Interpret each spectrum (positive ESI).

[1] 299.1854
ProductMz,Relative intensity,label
95.0862,36,
107.0860,36,
137.0598,259,C8H9O2+
159.0206,104,
165.0911,91,C10H13O2+
207.1381,256,C13H19O2+ (loss of C3H8O3)
249.1486,999,C15H21O3+ (loss of CH6O2)
281.1759,309,C16H25O4+ (loss of H2O)
Call: Ion C16H27O5+, likely [M+H]+ of C16H26O5; structure open. (p = 0.85). It comes off at 9.5 min.

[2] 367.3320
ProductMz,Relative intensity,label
81.0705,20,
93.0705,20,
95.0862,17,
107.0861,23,C8H11+
149.1326,32,C11H17+
166.1592,52,C11H20N+
183.1857,549,C11H23N2+
184.1697,42,C11H22NO+
349.3215,444,
367.3320,999,precursor
Call: Likely 1,13-diazacyclotetracosane-2,14-dione, O=C1CCCCCCCCCCNC(=O)CCCCCCCCCCN1 (C22H42N2O2, [M+H]+). (p = 0.76). It comes off at 9.5 min.
Candidates for C22H42N2O2 [M+H]+, with the chance of each: 1,13-diazacyclotetracosane-2,14-dione, O=C1CCCCCCCCCCNC(=O)CCCCCCCCCCN1, p=0.76 | not listed, p=0.24

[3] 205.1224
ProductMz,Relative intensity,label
117.0701,47,C9H9+ (loss of C4H8O2)
119.0857,69,C9H11+ (loss of C4H6O2)
145.1013,130,C11H13+ (loss of C2H4O2)
147.0806,150,C10H11O+ (loss of C3H6O)
149.0235,253,
159.1170,153,C12H15+ (loss of CH2O2)
161.0962,67,C11H13O+ (loss of C2H4O)
163.1119,147,C11H15O+ (loss of C2H2O)
187.1118,221,C13H15O+ (loss of H2O)
205.1225,999,precursor
Call: The ion is C13H17O2+. (p = 0.99). It comes off at 9.5 min.

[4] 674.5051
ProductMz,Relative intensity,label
97.0656,40,C6H9O+
99.0811,58,C6H11O+
101.0964,53,C6H13O+
115.0760,148,C6H11O2+
117.0914,999,C6H13O2+
121.1015,40,
175.1331,404,C9H19O3+
184.0736,50,
233.1751,118,C12H25O4+
403.9935,36,
Call: Likely PPG (11), CC(O)COC(C)COC(C)COC(C)COC(C)COC(C)COC(C)COC(C)COC(C)COC(C)COC(C)CO (C33H68O12, [M+NH4]+). (p = 0.71). It comes off at 9.6 min.
Candidates for C33H68O12 [M+NH4]+, with the chance of each: PPG (11), CC(O)COC(C)COC(C)COC(C)COC(C)COC(C)COC(C)COC(C)COC(C)COC(C)COC(C)CO, p=0.71 | not listed, p=0.29

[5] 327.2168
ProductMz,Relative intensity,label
83.0499,163,C5H7O+
91.0549,999,C7H7+
95.0860,186,C7H11+
101.0602,734,C5H9O2+
111.0444,699,C6H7O2+
121.1013,235,C9H13+
129.0550,486,C6H9O3+
147.0652,217,C6H11O4+
163.1483,417,C12H19+
181.1592,219,C12H21O+
Call: Ion formula probably C18H31O5+. (p = 0.85). It comes off at 9.6 min.

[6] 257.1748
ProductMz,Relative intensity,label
81.0706,133,C6H9+
95.0861,223,C7H11+
161.1326,533,C12H17+ (loss of C2H8O4)
171.1169,166,C13H15+ (loss of CH10O4)
179.1432,343,C12H19O+ (loss of C2H6O3)
189.1277,204,C13H17O+ (loss of CH8O3)
207.1385,150,C13H19O2+ (loss of CH6O2)
225.1484,137,
240.0968,242,
243.1592,999,C13H23O4+ (loss of CH2)
Call: Tentatively the lipid FA 13:2;O2 methyl ester (C14H24O4, [M+H]+). (p = 0.56). It comes off at 9.6 min.

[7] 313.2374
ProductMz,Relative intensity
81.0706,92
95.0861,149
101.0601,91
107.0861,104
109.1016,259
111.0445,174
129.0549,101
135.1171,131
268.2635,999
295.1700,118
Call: Ion C18H33O4+, likely [M+H]+ of C18H32O4; structure open. It comes off at 9.7 min.

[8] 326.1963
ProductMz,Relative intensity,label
95.0861,80,C7H11+
111.0808,999,C7H11O+
119.0859,62,C9H11+
151.1118,66,C10H15O+
179.1068,164,C11H15O2+
207.1017,389,C12H15O3+
223.1329,64,C13H19O3+
225.1122,118,C12H17O4+
309.1707,73,C17H25O5+ (loss of NH3)
326.1973,92,precursor
Call: Ion C17H28NO5+, likely [M+NH4]+ of C17H24O5; structure open. (p = 0.80). It comes off at 9.8 min.

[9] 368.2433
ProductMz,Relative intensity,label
95.0859,173,C7H11+
119.0859,181,C9H11+
123.0806,192,C8H11O+
171.1171,220,C13H15+
173.1327,183,C13H17+
185.1326,173,C14H17+
189.1275,205,C13H17O+
305.2123,187,C19H29O3+ (loss of CH5NO2)
315.1964,548,C20H27O3+ (loss of 2 H2O + NH3)
333.2061,999,
Call: Ion C20H34NO5+, likely [M+NH4]+ of C20H30O5; structure open. (p = 0.98). It comes off at 9.8 min.

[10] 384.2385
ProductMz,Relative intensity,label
81.0708,115,C6H9+
98.0969,215,
107.0860,88,C8H11+
109.0652,76,C7H9O+
109.1016,95,C8H13+
156.1385,459,C9H18NO+
317.1752,112,C19H25O4+ (loss of CH9NO2)
335.1858,159,C19H27O5+ (loss of CH7NO)
343.1310,999,
349.2014,105,C20H29O5+ (loss of H2O + NH3)
Call: The ion is C20H34NO6+. A better scan would help confirm this. (p = 0.93). It comes off at 9.8 min.

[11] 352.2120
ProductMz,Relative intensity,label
159.1169,280,C12H15+
231.1748,469,C16H23O+
243.2109,557,C18H27+
257.1538,747,C17H21O2+ (loss of C2H9NO3)
271.1698,311,C18H23O2+ (loss of CH7NO3)
271.2059,296,
275.1644,798,C17H23O3+ (loss of C2H7NO2)
285.1486,999,
289.2165,310,
303.1595,805,C18H23O4+ (loss of CH7NO)
Call: Ion C19H30NO5+, likely [M+NH4]+ of C19H26O5; structure open. (p = 0.97). It comes off at 9.9 min.

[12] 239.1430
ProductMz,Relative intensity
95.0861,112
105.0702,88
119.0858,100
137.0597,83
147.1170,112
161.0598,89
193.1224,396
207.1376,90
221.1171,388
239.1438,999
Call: Ion formula probably C17H19O+. It comes off at 9.9 min.

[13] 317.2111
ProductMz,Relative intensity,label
88.0762,347,
106.0867,679,
115.0757,764,C6H11O2+
169.1035,363,
170.1080,351,
216.1134,471,
257.1544,299,C17H21O2+ (loss of C3H8O)
271.2083,286,
299.1999,532,
317.2106,999,precursor
Call: Ion C20H29O3+, likely [M+H]+ of C20H28O3; structure open. (p = 0.73). It comes off at 9.9 min.
Candidates for C20H28O3 [M+H]+, with the chance of each: hydroxyretinoate, CC(C=CC1=C(C)C(O)CCC1(C)C)=CC=CC(C)=CC(=O)O, p=0.12 | CC1=CCCC2(C)OC2CCC(C)=CC2OC(=O)C(C)=C2CC1, p=0.03 | not listed, p=0.85

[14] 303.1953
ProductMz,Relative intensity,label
88.0763,714,
95.0860,295,C7H11+
106.0866,483,
119.0860,225,C9H11+
145.1017,232,C11H13+
173.1326,479,C13H17+
242.2197,427,
257.1903,263,C18H25O+ (loss of CH2O2)
285.1852,576,C19H25O2+ (loss of H2O)
303.1957,999,precursor
Call: The ion is C19H27O3+. (p = 0.97). It comes off at 9.9 min.
Candidates for C19H26O3 [M+H]+, with the chance of each: 19-hydroxyandrost-4-ene-3,17-dione, CC12CCC3C(CCC4=CC(=O)CCC43CO)C1CCC2=O, p=0.20 | formestane, CC12CCC3C(CCC4=C(O)C(=O)CCC43C)C1CCC2=O, p=0.11 | not listed, p=0.69

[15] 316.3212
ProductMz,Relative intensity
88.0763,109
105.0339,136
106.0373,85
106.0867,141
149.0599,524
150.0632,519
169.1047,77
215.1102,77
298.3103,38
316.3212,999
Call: The ion is C19H42NO2+. It comes off at 9.9 min.

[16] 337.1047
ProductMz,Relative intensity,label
93.0705,157,C7H9+
95.0862,191,C7H11+
119.0860,204,C9H11+
121.1016,194,C9H13+
133.1015,164,C10H13+
159.1173,159,C12H15+
171.1172,164,C13H15+
301.2173,176,
302.2201,178,
337.1059,999,precursor
Call: Ion formula probably C18H18NaO5+. (p = 0.54). It comes off at 9.9 min.

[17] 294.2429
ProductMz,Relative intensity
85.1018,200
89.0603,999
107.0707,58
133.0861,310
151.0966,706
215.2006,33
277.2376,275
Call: Ion formula probably C18H32NO2+. A better scan would help confirm this. It comes off at 10.0 min.

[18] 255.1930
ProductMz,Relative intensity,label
81.0705,86,C6H9+
95.0862,83,C7H11+
109.1016,73,C8H13+
121.1017,85,C9H13+
170.1178,58,
171.1213,125,
237.1270,56,
237.1846,53,
240.1148,53,
255.1953,999,precursor
Call: Ion formula probably C15H27O3+. (p = 0.65). It comes off at 10.0 min.

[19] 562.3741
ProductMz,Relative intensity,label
81.0705,123,C6H9+
93.0706,119,C7H9+
95.0862,210,C7H11+
104.1075,999,C5H14NO+
107.0858,105,C8H11+
121.1016,77,C9H13+
132.1023,201,C6H14NO2+
133.1013,102,C10H13+
363.2270,104,
375.2970,99,
Call: [M+H]+ of C32H51NO7; probably LDGCC 22:6, CCC=CCC=CCC=CCC=CCC=CCC=CCCC(=O)OCC(O)COC(OCC[N+](C)(C)C)C(=O)[O-] or a near isomer. (p = 0.75). It comes off at 10.0 min.

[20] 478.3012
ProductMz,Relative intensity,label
97.1017,504,C7H13+
107.0860,236,C8H11+
125.0963,837,C8H13O+
135.0806,193,C9H11O+
153.0911,180,C9H13O2+
189.1122,245,C9H17O4+
203.1279,525,C10H19O4+
227.1279,499,C12H19O4+
259.1541,999,C13H23O5+
443.2643,838,
Call: Ion formula probably C23H44NO9+. It comes off at 10.0 min.

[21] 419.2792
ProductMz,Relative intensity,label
85.0653,34,C5H9O+
97.1017,48,C7H13+
109.1017,31,C8H13+
113.0601,31,C6H9O2+
125.0962,48,C8H13O+
137.0966,45,C9H13O+
181.1224,330,C11H17O2+
209.1173,469,C12H17O3+
321.1698,93,
419.2799,999,precursor
Call: [M+H]+ of C25H38O5; probably smenopyrone, CCc1oc(C(C)C(O)C(C)C2=C(C)C(=O)C(C)C(C(C)CC)O2)c(C)c(=O)c1C or a near isomer. (p = 0.78). It comes off at 10.0 min.
Candidates for C25H38O5 [M+H]+, with the chance of each: smenopyrone, CCc1oc(C(C)C(O)C(C)C2=C(C)C(=O)C(C)C(C(C)CC)O2)c(C)c(=O)c1C, p=0.40 | not listed, p=0.60

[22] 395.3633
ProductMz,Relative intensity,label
81.0705,30,C6H9+
83.0861,18,
95.0858,24,C7H11+
107.0859,29,C8H11+
121.1016,22,C9H13+
180.1750,53,C12H22N+
197.2014,538,C12H25N2+
198.1852,42,C12H24NO+
377.3528,368,
395.3634,999,precursor
Call: Ion formula probably C24H47N2O2+. (p = 0.78). It comes off at 10.0 min.
Candidates for C24H46N2O2 [M+H]+, with the chance of each: 1,14-diazacyclohexacosane-2,15-dione, O=C1CCCCCCCCCCCNC(=O)CCCCCCCCCCCN1, p=0.35 | not listed, p=0.65

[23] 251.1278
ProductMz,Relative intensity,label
149.0235,999,C8H5O3+
177.0547,141,C10H9O3+ (loss of C4H10O)
233.1537,47,
Call: Ion C14H19O4+, likely [M+H]+ of C14H18O4; structure open. (p = 0.99). It comes off at 10.1 min.
Candidates for C14H18O4 [M+H]+, with the chance of each: 2-O-butyl 1-O-ethyl benzene-1,2-dicarboxylate, CCCCOC(=O)c1ccccc1C(=O)OCC, p=0.30 | 1-O-ethyl 2-O-(2-methylpropyl) benzene-1,2-dicarboxylate, CCOC(=O)c1ccccc1C(=O)OCC(C)C, p=0.04 | not listed, p=0.66

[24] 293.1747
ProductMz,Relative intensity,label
81.0707,108,C6H9+
95.0859,114,C7H11+
153.0549,147,C8H9O3+
159.1174,110,C12H15+
181.0496,350,C9H9O4+
191.1066,230,C12H15O2+
209.1172,706,C12H17O3+ (loss of C5H8O)
219.1006,114,
237.1123,999,C13H17O4+ (loss of C4H8)
275.2010,220,
Call: Ion C17H25O4+, likely [M+H]+ of C17H24O4; structure open. (p = 0.76). It comes off at 10.1 min.

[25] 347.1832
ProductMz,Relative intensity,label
95.0861,42,C7H11+
107.0860,29,C8H11+
109.1016,105,C8H13+
133.1012,28,C10H13+
145.1016,26,C11H13+
291.1212,50,C14H20NaO5+ (loss of C4H8)
297.1826,31,
315.1955,27,
329.2114,34,
347.1831,999,precursor
Call: Ion C18H28NaO5+, likely [M+Na]+ of C18H28O5; structure open. A better scan would help confirm this. (p = 0.83). It comes off at 10.1 min.

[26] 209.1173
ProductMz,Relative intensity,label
93.0704,315,C7H9+
95.0861,331,C7H11+
107.0860,268,C8H11+
109.1015,264,C8H13+
121.1014,286,C9H13+ (loss of C3H4O3)
153.0549,349,C8H9O3+ (loss of C4H8)
166.0780,379,
181.1014,607,
191.1073,338,C12H15O2+ (loss of H2O)
209.1177,999,precursor
Call: The ion is C12H17O3+. (p = 1.00). It comes off at 10.1 min.

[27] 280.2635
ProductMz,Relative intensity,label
81.0705,999,C6H9+
83.0862,492,C6H11+
95.0861,898,C7H11+
97.1017,314,C7H13+
109.1016,653,C8H13+
123.1171,353,C9H15+
133.1013,311,C10H13+
245.2264,640,C18H29+ (loss of H2O + NH3)
263.2372,698,C18H31O+ (loss of NH3)
280.2632,458,precursor
Call: Probably FA 18:2 amide, C18H33NO, as [M+H]+. (p = 0.78). It comes off at 10.1 min.

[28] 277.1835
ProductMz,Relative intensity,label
107.0860,44,C8H11+
108.9958,67,C2H5O3S+
121.1015,45,C9H13+
147.0475,902,C6H11O2S+
165.0581,999,C6H13O3S+
189.0736,46,
203.0890,49,
203.1069,157,
245.1172,76,
259.1705,41,
Call: Ion formula probably C14H29O3S+. This spectrum alone may not be enough to confirm it. (p = 0.64). It comes off at 10.1 min.

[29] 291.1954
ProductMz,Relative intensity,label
85.1018,307,C6H13+
89.0604,475,
95.0862,247,C7H11+
107.0859,258,C8H11+
121.1013,255,C9H13+
133.1012,316,C10H13+
245.1898,270,
249.1851,551,C16H25O2+ (loss of C2H2O)
273.1854,345,C18H25O2+ (loss of H2O)
291.1981,999,precursor
Call: The ion is C18H27O3+. A better scan would help confirm this. (p = 0.98). It comes off at 10.1 min.
Candidates for C18H26O3 [M+H]+, with the chance of each: Inocoterone acetate, CCC1=C2CCC3(C)C(OC(C)=O)CCC3C2CCC1=O, p=0.14 | COC(=O)C1(C)CCCC2(C)C(C=CC(C)=O)=CCCC12, p=0.06 | 15,16-bisnor-13-oxo-8(17),11Elabdadien-19-oic acid, C=C1CCC2C(C)(C(=O)O)CCCC2(C)C1C=CC(C)=O, p=0.05 | not listed, p=0.75

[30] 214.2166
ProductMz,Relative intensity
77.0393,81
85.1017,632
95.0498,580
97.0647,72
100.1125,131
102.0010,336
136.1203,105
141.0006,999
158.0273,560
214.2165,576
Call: Ion C13H28NO+, likely [M+H]+ of C13H27NO; structure open. It comes off at 10.1 min.

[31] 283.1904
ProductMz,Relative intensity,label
81.0704,939,C6H9+
95.0860,967,C7H11+
107.0860,601,C8H11+
109.1015,999,C8H13+
123.1170,723,C9H15+
135.1169,590,C10H15+
163.1480,471,C12H19+
209.1540,523,C13H21O2+ (loss of C3H6O2)
223.1115,562,
265.2165,635,
Call: Ion formula probably C16H27O4+. (p = 0.67). It comes off at 10.2 min.

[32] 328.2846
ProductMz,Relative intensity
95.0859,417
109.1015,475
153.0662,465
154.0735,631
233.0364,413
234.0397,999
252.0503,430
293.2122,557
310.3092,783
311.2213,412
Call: Ion formula probably C19H38NO3+. It comes off at 10.2 min.

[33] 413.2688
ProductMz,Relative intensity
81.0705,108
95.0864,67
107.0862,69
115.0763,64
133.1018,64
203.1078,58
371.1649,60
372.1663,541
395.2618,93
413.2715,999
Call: Ion formula probably C26H37O4+. It comes off at 10.2 min.

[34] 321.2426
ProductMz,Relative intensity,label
107.0859,519,C8H11+
109.1016,537,C8H13+
121.1015,287,C9H13+
123.1171,440,C9H15+
147.1171,262,C11H15+
149.1327,943,C11H17+
257.2267,279,C19H29+ (loss of CH2O2 + H2O)
285.2216,457,C20H29O+ (loss of 2 H2O)
303.2314,999,
321.2430,258,precursor
Call: Ion C20H33O3+, likely [M+H]+ of C20H32O3; structure open. (p = 0.84). It comes off at 10.2 min.

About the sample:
Source given for the study: environmental samples
Acquired on: Q Exactive
This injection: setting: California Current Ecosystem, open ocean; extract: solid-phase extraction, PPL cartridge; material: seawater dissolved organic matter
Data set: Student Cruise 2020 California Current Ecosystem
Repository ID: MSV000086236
